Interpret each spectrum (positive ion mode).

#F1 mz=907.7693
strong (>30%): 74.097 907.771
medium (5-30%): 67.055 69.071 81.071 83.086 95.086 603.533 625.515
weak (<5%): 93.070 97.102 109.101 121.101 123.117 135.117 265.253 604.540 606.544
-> The ion is C57H104NaO6+. Class: Glycerolipids. Confidence 0.98. RT 13.2 min.
Annotated peaks: 67.055 = C5H7+ | 69.071 = C5H9+ | 81.071 = C6H9+ | 83.086 = C6H11+ | 93.070 = C7H9+ | 95.086 = C7H11+ | 97.102 = C7H13+ | 109.101 = C8H13+ | 121.101 = C9H13+ | 123.117 = C9H15+ | 135.117 = C10H15+ | 625.515 = C39H70NaO4+ | 907.771 = C57H104NaO6+ precursor

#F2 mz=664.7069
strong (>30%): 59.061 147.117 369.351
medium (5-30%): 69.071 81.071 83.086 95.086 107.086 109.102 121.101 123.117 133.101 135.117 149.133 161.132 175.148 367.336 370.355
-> Low-mass fragments fit 161.132 C12H17+, 149.133 C11H17+, 147.117 C11H15+, 135.117 C10H15+, 133.101 C10H13+, 123.117 C9H15+, 121.101 C9H13+, 109.102 C8H13+, 107.086 C8H11+, 95.086 C7H11+, 83.086 C6H11+, 81.071 C6H9+, 69.071 C5H9+, 59.061 C2H7N2+. No formula scored well. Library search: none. RT 12.9 min.

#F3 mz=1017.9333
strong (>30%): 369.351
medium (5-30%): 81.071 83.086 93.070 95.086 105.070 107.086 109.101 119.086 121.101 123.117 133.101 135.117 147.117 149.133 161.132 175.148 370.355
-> Low-mass fragments fit 161.132 C12H17+, 149.133 C11H17+, 147.117 C11H15+, 135.117 C10H15+, 133.101 C10H13+, 123.117 C9H15+, 121.101 C9H13+, 119.086 C9H11+, 109.101 C8H13+, 107.086 C8H11+, 105.070 C8H9+, 95.086 C7H11+, 93.070 C7H9+, 83.086 C6H11+, 81.071 C6H9+. No formula scored well. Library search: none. RT 13.2 min.

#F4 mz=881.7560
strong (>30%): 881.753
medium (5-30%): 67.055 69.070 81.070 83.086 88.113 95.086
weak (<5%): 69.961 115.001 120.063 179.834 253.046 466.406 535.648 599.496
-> Ion C55H102NaO6+, likely [M+Na]+ of C55H102O6; structure open. This scan alone may not settle the call. Confidence 0.85. RT 13.4 min.
Annotated peaks: 67.055 = C5H7+ | 69.070 = C5H9+ | 81.070 = C6H9+ | 83.086 = C6H11+ | 95.086 = C7H11+ | 115.001 = C2H4NaO4+ | 881.753 = C55H102NaO6+ precursor

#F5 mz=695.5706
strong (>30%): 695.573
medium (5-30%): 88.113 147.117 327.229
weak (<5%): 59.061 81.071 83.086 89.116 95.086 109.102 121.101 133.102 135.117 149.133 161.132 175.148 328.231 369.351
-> Best ion formula, uncertain: C47H76NaO2+. Class: Steroids and steroid derivatives. Confidence 0.89. RT 13.0 min.
Annotated peaks: 81.071 = C6H9+ | 83.086 = C6H11+ | 95.086 = C7H11+ | 109.102 = C8H13+ | 121.101 = C9H13+ | 133.102 = C10H13+ | 135.117 = C10H15+ | 147.117 = C11H15+ | 149.133 = C11H17+ | 161.132 = C12H17+ | 175.148 = C13H19+ | 327.229 = C20H32NaO2+ | 695.573 = C47H76NaO2+ precursor

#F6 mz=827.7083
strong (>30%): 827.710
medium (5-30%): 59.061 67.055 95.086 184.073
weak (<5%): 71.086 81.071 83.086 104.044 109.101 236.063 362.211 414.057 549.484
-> Low-mass fragments fit 109.101 C8H13+, 95.086 C7H11+, 83.086 C6H11+, 81.071 C6H9+, 71.086 C5H11+, 67.055 C5H7+, 59.061 C2H7N2+. No formula scored well. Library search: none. RT 13.0 min.

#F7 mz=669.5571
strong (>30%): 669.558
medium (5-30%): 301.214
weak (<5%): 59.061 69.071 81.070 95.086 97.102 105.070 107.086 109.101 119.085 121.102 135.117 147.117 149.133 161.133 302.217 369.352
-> Tentatively the lipid CE 18:3 (C45H74O2, [M+Na]+). Confidence 0.54. RT 12.9 min.
Annotated peaks: 69.071 = C5H9+ | 81.070 = C6H9+ | 95.086 = C7H11+ | 97.102 = C7H13+ | 105.070 = C8H9+ | 107.086 = C8H11+ | 109.101 = C8H13+ | 119.085 = C9H11+ | 121.102 = C9H13+ | 135.117 = C10H15+ | 147.117 = C11H15+ | 149.133 = C11H17+ | 161.133 = C12H17+ | 301.214 = C18H30NaO2+ | 669.558 = C45H74NaO2+ precursor

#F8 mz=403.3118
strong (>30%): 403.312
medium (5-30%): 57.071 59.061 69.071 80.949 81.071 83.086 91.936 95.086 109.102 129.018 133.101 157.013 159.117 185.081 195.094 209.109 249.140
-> Low-mass fragments fit 159.117 C12H15+, 133.101 C10H13+, 109.102 C8H13+, 95.086 C7H11+, 83.086 C6H11+, 81.071 C6H9+, 69.071 C5H9+, 59.061 C2H7N2+, 57.071 C4H9+. No formula scored well. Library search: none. RT 13.3 min.

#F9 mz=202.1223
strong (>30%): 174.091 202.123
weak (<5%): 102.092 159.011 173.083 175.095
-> Tentatively 6-ethoxy-2,4-dimethylquinoline, CCOc1ccc2nc(C)cc(C)c2c1 (C13H15NO, [M+H]+). Confidence 0.66. RT 13.0 min.
Annotated peaks: 174.091 = C11H12NO+ (loss of C2H4) | 202.123 = C13H16NO+ precursor
Candidates for C13H15NO [M+H]+, with the chance of each: 6-ethoxy-2,4-dimethylquinoline, CCOc1ccc2nc(C)cc(C)c2c1 (0.66) | something else (0.34)

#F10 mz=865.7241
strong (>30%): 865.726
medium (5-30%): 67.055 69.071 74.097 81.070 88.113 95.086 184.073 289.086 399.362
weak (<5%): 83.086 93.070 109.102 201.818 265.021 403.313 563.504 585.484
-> The ion is C54H98NaO6+. This scan alone may not settle the call. RT 12.9 min.

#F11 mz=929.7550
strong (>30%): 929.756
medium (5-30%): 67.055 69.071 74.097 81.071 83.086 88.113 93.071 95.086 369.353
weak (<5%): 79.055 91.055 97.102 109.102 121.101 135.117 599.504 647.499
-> The ion is C59H102NaO6+. Confidence 0.90. RT 12.9 min.
Annotated peaks: 67.055 = C5H7+ | 69.071 = C5H9+ | 79.055 = C6H7+ | 81.071 = C6H9+ | 83.086 = C6H11+ | 91.055 = C7H7+ | 93.071 = C7H9+ | 95.086 = C7H11+ | 97.102 = C7H13+ | 109.102 = C8H13+ | 121.101 = C9H13+ | 135.117 = C10H15+ | 369.353 = C27H45+ | 647.499 = C41H68NaO4+ | 929.756 = C59H102NaO6+ precursor

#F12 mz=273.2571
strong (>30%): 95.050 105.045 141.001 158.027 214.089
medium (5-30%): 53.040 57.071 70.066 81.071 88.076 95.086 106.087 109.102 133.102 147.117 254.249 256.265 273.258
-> The ion is C20H33+. This scan alone may not settle the call. Some main peaks are unassigned, so the spectrum may be mixed. RT 13.2 min.

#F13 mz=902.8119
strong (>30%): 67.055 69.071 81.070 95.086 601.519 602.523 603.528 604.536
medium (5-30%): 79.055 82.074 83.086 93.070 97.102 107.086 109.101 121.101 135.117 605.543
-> The ion is C57H108NO6+. Confidence 1.00. RT 13.0 min.
Annotated peaks: 67.055 = C5H7+ | 69.071 = C5H9+ | 79.055 = C6H7+ | 81.070 = C6H9+ | 83.086 = C6H11+ | 93.070 = C7H9+ | 95.086 = C7H11+ | 97.102 = C7H13+ | 107.086 = C8H11+ | 109.101 = C8H13+ | 121.101 = C9H13+ | 135.117 = C10H15+ | 601.519 = C39H69O4+ | 603.528 = C38H69NO4+• | 604.536 = C38H70NO4+ | 605.543 = C38H71NO4+•

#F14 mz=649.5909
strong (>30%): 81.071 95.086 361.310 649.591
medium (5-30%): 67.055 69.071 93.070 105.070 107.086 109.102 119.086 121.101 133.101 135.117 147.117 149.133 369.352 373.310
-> Tentatively the lipid CE 18:2 (C45H76O2, [M+H]+). Confidence 0.54. RT 13.2 min.
Annotated peaks: 67.055 = C5H7+ | 69.071 = C5H9+ | 81.071 = C6H9+ | 93.070 = C7H9+ | 95.086 = C7H11+ | 105.070 = C8H9+ | 107.086 = C8H11+ | 109.102 = C8H13+ | 119.086 = C9H11+ | 121.101 = C9H13+ | 133.101 = C10H13+ | 135.117 = C10H15+ | 147.117 = C11H15+ | 149.133 = C11H17+ | 361.310 = C24H41O2+ | 369.352 = C27H45+ | 373.310 = C25H41O2+ | 649.591 = C45H77O2+ precursor

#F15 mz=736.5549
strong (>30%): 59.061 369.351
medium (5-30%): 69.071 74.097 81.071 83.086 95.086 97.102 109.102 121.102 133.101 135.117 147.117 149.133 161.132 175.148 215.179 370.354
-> Low-mass fragments fit 161.132 C12H17+, 149.133 C11H17+, 147.117 C11H15+, 135.117 C10H15+, 133.101 C10H13+, 121.102 C9H13+, 109.102 C8H13+, 97.102 C7H13+, 95.086 C7H11+, 83.086 C6H11+, 81.071 C6H9+, 74.097 C4H12N+, 69.071 C5H9+, 59.061 C2H7N2+. No formula scored well. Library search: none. RT 12.9 min.

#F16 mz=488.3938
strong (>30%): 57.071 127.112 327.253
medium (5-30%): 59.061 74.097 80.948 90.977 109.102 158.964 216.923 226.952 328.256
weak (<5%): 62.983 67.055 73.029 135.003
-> Best ion formula, uncertain: C27H54NO6+. RT 13.1 min.
Annotated peaks: 57.071 = C4H9+ | 67.055 = C5H7+ | 109.102 = C8H13+ | 127.112 = C8H15O+ | 327.253 = C19H35O4+

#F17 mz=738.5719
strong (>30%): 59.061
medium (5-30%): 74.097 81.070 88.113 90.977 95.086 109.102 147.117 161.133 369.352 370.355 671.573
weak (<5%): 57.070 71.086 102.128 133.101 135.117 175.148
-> Low-mass fragments fit 161.133 C12H17+, 147.117 C11H15+, 109.102 C8H13+, 95.086 C7H11+, 88.113 C5H14N+, 81.070 C6H9+, 74.097 C4H12N+, 59.061 C2H7N2+. No formula scored well. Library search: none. RT 13.2 min.

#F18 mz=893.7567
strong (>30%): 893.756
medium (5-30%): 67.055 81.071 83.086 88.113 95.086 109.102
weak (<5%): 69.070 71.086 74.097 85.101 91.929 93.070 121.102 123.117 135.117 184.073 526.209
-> The ion is C56H102NaO6+. Confidence 0.94. RT 13.2 min.
Annotated peaks: 67.055 = C5H7+ | 69.070 = C5H9+ | 71.086 = C5H11+ | 81.071 = C6H9+ | 83.086 = C6H11+ | 85.101 = C6H13+ | 93.070 = C7H9+ | 95.086 = C7H11+ | 109.102 = C8H13+ | 121.102 = C9H13+ | 123.117 = C9H15+ | 135.117 = C10H15+ | 893.756 = C56H102NaO6+ precursor

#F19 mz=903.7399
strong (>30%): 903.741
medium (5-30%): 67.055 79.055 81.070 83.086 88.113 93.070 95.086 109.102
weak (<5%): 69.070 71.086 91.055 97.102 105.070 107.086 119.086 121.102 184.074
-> Best ion formula, uncertain: C57H100NaO6+. Confidence 0.76. RT 12.9 min.
Annotated peaks: 67.055 = C5H7+ | 69.070 = C5H9+ | 71.086 = C5H11+ | 79.055 = C6H7+ | 81.070 = C6H9+ | 83.086 = C6H11+ | 91.055 = C7H7+ | 93.070 = C7H9+ | 95.086 = C7H11+ | 97.102 = C7H13+ | 105.070 = C8H9+ | 107.086 = C8H11+ | 109.102 = C8H13+ | 119.086 = C9H11+ | 121.102 = C9H13+ | 903.741 = C57H100NaO6+ precursor

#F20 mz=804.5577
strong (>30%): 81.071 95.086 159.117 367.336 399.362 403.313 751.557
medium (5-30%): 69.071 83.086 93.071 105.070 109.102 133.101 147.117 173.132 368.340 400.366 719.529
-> Low-mass fragments fit 159.117 C12H15+, 147.117 C11H15+, 133.101 C10H13+, 109.102 C8H13+, 105.070 C8H9+, 95.086 C7H11+, 93.071 C7H9+, 83.086 C6H11+, 81.071 C6H9+, 69.071 C5H9+. No formula scored well. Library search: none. RT 13.0 min.

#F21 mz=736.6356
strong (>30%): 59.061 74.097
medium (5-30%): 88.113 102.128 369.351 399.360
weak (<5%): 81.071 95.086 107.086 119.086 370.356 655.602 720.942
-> Low-mass fragments fit 102.128 C6H16N+, 88.113 C5H14N+, 74.097 C4H12N+, 59.061 C2H7N2+. No formula scored well. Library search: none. RT 13.3 min.

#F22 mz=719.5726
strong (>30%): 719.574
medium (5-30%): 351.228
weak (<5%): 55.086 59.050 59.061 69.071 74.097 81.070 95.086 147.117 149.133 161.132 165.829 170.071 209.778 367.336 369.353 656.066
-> Best ion formula, uncertain: C49H76NaO2+. This scan alone may not settle the call. RT 12.9 min.

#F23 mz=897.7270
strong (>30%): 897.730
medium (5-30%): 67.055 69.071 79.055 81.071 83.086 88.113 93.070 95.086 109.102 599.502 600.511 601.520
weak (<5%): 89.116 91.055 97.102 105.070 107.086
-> Best ion formula, uncertain: C55H102KO6+. RT 13.3 min.
Annotated peaks: 67.055 = C5H7+ | 69.071 = C5H9+ | 79.055 = C6H7+ | 81.071 = C6H9+ | 83.086 = C6H11+ | 91.055 = C7H7+ | 93.070 = C7H9+ | 95.086 = C7H11+ | 97.102 = C7H13+ | 105.070 = C8H9+ | 107.086 = C8H11+ | 109.102 = C8H13+ | 599.502 = C39H67O4+ | 600.511 = C39H68O4+• | 601.520 = C39H69O4+ | 897.730 = C55H102KO6+ precursor

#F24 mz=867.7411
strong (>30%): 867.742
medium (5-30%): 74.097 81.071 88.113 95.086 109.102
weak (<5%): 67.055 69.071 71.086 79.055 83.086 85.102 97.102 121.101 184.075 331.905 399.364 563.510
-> Ion C54H100NaO6+, likely [M+Na]+ of C54H100O6; structure open. Class: Glycerolipids. This scan alone may not settle the call. Confidence 0.80. RT 13.1 min.
Annotated peaks: 67.055 = C5H7+ | 69.071 = C5H9+ | 71.086 = C5H11+ | 79.055 = C6H7+ | 81.071 = C6H9+ | 83.086 = C6H11+ | 85.102 = C6H13+ | 95.086 = C7H11+ | 97.102 = C7H13+ | 109.102 = C8H13+ | 121.101 = C9H13+ | 399.364 = C28H47O+ | 867.742 = C54H100NaO6+ precursor

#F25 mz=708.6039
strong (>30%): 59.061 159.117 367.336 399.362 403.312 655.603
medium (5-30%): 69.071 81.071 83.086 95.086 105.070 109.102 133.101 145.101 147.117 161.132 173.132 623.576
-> Best ion formula, uncertain: C44H83ClNO3+. Confidence 0.86. RT 13.3 min.
Annotated peaks: 69.071 = C5H9+ | 81.071 = C6H9+ | 83.086 = C6H11+ | 95.086 = C7H11+ | 105.070 = C8H9+ | 109.102 = C8H13+ | 133.101 = C10H13+ | 145.101 = C11H13+ | 147.117 = C11H15+ | 159.117 = C12H15+ | 161.132 = C12H17+ | 173.132 = C13H17+ | 367.336 = C27H43+

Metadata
Sample origin: Homo sapiens
Preparation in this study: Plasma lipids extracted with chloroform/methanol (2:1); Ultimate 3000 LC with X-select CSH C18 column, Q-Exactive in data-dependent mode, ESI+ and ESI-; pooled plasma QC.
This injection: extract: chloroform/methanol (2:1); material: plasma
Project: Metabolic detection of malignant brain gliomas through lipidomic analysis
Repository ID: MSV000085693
